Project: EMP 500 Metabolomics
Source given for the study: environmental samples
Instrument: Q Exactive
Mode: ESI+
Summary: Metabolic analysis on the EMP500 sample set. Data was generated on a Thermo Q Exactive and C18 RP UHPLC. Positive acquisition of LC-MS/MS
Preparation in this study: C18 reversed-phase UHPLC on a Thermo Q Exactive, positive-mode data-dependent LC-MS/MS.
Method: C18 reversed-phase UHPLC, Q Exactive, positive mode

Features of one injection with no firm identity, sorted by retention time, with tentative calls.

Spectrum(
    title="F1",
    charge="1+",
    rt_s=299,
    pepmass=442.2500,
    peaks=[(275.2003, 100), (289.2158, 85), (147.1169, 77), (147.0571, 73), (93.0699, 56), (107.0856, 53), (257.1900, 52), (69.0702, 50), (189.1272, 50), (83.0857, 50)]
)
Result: Low-mass fragments fit 147.1169 C11H15+, 107.0856 C8H11+, 93.0699 C7H9+, 83.0857 C6H11+, 69.0702 C5H9+. Candidate ion formulas, none certain: C27H37ClNO2+ 0.11. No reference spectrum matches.

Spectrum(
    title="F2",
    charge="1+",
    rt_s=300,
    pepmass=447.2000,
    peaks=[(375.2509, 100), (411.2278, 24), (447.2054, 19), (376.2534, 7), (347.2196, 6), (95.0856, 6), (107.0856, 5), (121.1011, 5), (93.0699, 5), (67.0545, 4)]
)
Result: Low-mass fragments fit 107.0856 C8H11+, 95.0856 C7H11+. No formula scored well. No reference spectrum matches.

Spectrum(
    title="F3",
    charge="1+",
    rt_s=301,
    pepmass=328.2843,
    peaks=[(95.0856, 100, "C7H11+"), (81.0701, 99, "C6H9+"), (67.0546, 76, "C5H7+"), (109.1012, 55, "C8H13+"), (89.0597, 43), (123.1169, 39, "C9H15+"), (293.2467, 39, "C19H33O2+ (loss of H2O + NH3)"), (137.1326, 27, "C10H17+"), (133.0860, 26), (121.1013, 23, "C9H13+")]
)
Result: Likely formula C19H34O3 ([M+NH4]+, ion C19H38NO3+).
